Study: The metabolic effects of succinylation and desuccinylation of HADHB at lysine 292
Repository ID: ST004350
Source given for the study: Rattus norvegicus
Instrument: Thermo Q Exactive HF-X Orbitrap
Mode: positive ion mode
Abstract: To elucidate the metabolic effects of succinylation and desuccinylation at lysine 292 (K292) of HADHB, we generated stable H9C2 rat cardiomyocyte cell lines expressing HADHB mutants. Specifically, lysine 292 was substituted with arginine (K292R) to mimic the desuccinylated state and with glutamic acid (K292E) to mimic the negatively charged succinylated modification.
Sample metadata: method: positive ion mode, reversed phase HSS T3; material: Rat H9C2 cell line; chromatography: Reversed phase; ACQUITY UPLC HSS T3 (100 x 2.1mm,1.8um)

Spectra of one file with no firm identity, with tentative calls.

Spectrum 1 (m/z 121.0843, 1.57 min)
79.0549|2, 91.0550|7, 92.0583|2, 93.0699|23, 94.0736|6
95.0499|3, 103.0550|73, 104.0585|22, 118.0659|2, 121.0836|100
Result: Ion formula probably C8H10N+. The selected precursor is its M+1 isotope peak.

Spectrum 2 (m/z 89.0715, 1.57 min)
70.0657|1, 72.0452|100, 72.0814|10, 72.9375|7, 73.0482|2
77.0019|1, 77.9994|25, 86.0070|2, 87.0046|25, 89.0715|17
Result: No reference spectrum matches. No formula scored well. Neutral losses: NH3 to 72.0452.

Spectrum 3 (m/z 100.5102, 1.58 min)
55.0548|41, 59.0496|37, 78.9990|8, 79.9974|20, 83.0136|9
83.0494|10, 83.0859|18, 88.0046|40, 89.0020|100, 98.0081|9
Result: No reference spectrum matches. No formula scored well.

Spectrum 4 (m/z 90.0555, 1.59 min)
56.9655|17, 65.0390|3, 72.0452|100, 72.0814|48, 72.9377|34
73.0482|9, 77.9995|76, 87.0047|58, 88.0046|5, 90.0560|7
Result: Ion C3H8NO2+, likely [M+H]+ of C3H7NO2; structure open. Much of the strong signal is not assigned to this ion.

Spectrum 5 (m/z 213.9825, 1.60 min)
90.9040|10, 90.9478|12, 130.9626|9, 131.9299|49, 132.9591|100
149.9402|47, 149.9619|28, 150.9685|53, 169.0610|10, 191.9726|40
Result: Likely inorganic or metal-containing ion.

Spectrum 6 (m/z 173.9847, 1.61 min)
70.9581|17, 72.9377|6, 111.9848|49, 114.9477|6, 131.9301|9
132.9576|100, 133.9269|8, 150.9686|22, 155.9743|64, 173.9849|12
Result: Likely inorganic or metal-containing ion.

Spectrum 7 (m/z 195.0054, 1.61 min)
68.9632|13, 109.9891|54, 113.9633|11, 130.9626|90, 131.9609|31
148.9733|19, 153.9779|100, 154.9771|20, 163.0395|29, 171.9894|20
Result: Likely inorganic or metal-containing ion.

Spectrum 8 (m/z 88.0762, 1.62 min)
55.0547|2, 60.0449|2, 70.0656|5 C4H8N+, 71.0738|1, 71.0860|1
72.0452|53 C3H6NO+, 72.0815|2, 77.0019|1, 86.0070|2, 88.0763|100 C4H10NO+ (precursor)
Result: Ion C4H10NO+, likely [M+H]+ of C4H9NO; structure open.
Candidates for C4H9NO [M+H]+, with the chance of each: Dimethylacetamide, CC(=O)N(C)C (0.32); Isobutyramide, CC(C)C(N)=O (0.13); Butyramide, CCCC(N)=O (0.07); 2-methylazetidin-2-ol, CC1(O)CCN1 (0.06); 2-amino-2-methylcyclopropan-1-ol, CC1(N)CC1O (0.04); none of these (0.38)

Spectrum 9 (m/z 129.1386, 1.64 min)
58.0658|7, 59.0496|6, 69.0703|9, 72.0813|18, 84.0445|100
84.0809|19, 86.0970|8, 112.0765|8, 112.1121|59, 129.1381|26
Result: Ion formula C7H17N2+; adduct and structure open. May be an in-source fragment.

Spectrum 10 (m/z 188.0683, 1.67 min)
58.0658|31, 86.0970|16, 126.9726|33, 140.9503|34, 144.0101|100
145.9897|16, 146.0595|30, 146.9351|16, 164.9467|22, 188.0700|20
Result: Ion formula C9H11NNaO2+; adduct and structure open. Another ion of the same compound would help confirm this. Much of the strong signal is not assigned to this ion.

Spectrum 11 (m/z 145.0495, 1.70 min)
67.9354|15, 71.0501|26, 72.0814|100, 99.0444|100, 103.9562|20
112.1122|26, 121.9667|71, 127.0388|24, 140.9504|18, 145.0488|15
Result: Ion formula C6H9O4+; adduct and structure open. Another ion of the same compound would help confirm this. Much of the strong signal is not assigned to this ion.

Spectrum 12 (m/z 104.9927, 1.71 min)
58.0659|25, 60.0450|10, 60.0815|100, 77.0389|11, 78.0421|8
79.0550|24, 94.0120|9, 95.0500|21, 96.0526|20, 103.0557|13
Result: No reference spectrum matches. No formula scored well.

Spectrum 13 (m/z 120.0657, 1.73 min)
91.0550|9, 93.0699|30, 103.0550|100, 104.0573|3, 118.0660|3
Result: Ion formula probably C4H10NO3+. The call may need more than this one scan.

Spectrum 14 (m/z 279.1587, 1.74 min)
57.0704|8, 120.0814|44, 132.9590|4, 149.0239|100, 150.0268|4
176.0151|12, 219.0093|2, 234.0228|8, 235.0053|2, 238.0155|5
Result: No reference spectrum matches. No formula scored well. By mass alone: 120.0814 C8H10N+, 57.0704 C4H9+. Possible markers: 120.0814 (phenylalanine immonium).

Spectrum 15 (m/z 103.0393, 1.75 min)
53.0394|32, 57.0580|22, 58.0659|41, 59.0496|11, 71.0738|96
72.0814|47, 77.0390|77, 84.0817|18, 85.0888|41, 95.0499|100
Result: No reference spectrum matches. No formula scored well. Neutral losses: CO2 to 59.0496. By mass alone: 59.0496 C3H7O+.

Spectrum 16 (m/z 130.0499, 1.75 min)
68.9528|3, 72.0814|4, 84.0445|100 C4H6NO+, 84.0809|8, 85.0290|3
85.0482|2, 103.0540|86, 112.1121|14, 113.1155|3, 130.0503|21 C5H8NO3+ (precursor)
Result: [M+H]+ of C5H7NO3; best candidate, uncertain: Pyroglutamic acid, O=C1CCC(C(=O)O)N1.
Candidates, with the chance of each: Pyroglutamic acid, O=C1CCC(C(=O)O)N1 as [M+H]+ (0.67); glutamic acid, NC(CCC(=O)O)C(=O)O as [M+H-H2O]+ (0.09); none of these (0.24)

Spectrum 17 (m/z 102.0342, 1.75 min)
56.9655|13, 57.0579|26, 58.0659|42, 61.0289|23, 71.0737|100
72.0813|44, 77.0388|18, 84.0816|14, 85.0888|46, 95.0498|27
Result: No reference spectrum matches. No formula scored well.

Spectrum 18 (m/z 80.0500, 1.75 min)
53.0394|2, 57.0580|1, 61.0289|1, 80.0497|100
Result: Ion formula probably C5H6N+.

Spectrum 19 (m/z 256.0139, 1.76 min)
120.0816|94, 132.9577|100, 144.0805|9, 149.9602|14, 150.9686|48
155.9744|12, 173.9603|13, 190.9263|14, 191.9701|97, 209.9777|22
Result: Likely inorganic or metal-containing ion.

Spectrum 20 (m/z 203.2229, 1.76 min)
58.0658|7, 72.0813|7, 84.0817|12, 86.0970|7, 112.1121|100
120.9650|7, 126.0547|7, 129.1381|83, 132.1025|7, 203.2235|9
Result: Ion formula C10H27N4+; adduct and structure open. This scan alone may not settle the call. Much of the strong signal is not assigned to this ion.

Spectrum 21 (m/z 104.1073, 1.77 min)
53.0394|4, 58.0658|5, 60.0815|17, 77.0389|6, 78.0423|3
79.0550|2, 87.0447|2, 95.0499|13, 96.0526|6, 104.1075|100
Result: Ion formula C5H14NO+; adduct and structure open. This scan alone may not settle the call.

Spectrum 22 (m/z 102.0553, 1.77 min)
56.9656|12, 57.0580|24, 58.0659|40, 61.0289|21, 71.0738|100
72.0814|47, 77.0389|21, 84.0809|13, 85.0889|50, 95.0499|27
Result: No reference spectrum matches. No formula scored well. Neutral losses: CO2 to 58.0659. By mass alone: 61.0289 C2H5O2+.

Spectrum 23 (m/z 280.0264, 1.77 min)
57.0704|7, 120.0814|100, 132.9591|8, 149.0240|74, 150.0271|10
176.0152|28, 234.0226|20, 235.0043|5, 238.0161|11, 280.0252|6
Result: Likely iron adduct ion: FeC11H14NO4+.

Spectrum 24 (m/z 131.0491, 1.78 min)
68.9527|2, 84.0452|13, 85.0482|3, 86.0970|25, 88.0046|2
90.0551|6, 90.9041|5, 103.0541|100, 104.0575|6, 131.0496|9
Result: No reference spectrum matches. No formula scored well. Neutral losses: CO to 103.0541. By mass alone: 103.0541 C8H7+.

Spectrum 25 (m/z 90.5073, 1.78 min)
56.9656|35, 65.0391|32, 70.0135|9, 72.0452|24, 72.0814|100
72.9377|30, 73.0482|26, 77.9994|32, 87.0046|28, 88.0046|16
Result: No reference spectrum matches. No formula scored well.

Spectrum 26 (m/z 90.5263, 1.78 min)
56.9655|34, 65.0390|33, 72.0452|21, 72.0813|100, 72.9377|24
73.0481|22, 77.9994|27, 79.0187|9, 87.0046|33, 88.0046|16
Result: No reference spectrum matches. No formula scored well.

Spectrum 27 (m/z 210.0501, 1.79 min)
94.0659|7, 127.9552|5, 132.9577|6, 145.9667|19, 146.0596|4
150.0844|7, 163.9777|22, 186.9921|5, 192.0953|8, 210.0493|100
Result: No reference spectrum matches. No formula scored well.

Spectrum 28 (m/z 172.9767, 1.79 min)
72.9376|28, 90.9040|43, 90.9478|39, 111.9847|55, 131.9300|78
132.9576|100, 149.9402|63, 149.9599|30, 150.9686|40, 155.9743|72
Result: Likely inorganic or metal-containing ion.

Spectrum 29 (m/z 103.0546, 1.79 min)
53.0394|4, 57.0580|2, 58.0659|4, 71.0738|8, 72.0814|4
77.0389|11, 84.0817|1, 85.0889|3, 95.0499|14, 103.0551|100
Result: Ion formula C8H7+; adduct and structure open. May be an in-source fragment.

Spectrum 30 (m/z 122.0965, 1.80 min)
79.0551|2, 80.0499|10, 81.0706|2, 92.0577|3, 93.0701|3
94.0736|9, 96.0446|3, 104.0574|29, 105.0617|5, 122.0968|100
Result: Ion formula probably C8H12N+.

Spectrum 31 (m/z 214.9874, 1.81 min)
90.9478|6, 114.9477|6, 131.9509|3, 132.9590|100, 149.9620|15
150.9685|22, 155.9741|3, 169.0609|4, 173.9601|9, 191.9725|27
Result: Likely inorganic or metal-containing ion.

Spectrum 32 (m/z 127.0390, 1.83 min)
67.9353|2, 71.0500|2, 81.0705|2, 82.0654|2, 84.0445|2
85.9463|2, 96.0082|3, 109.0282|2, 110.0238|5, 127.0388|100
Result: Ion formula C6H7O3+; adduct and structure open.

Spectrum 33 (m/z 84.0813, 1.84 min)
55.0548|12 C4H7+, 56.0500|39 C3H6N+, 57.0344|3, 57.0580|32, 58.0659|3 C3H8N+
67.0550|4 C5H7+, 68.0249|2, 70.0657|19 C4H8N+, 71.0737|50, 84.0817|100 C5H10N+ (precursor)
Result: Ion C5H10N+, likely [M+H]+ of C5H9N; structure open.

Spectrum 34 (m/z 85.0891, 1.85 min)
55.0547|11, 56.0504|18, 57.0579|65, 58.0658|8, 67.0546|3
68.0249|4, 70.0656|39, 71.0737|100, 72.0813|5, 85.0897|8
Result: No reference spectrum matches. No formula scored well. Neutral losses: C2H4 to 57.0579. By mass alone: 72.0813 C4H10N+, 70.0656 C4H8N+, 58.0658 C3H8N+, 55.0547 C4H7+. Possible markers: 70.0656 (proline immonium).
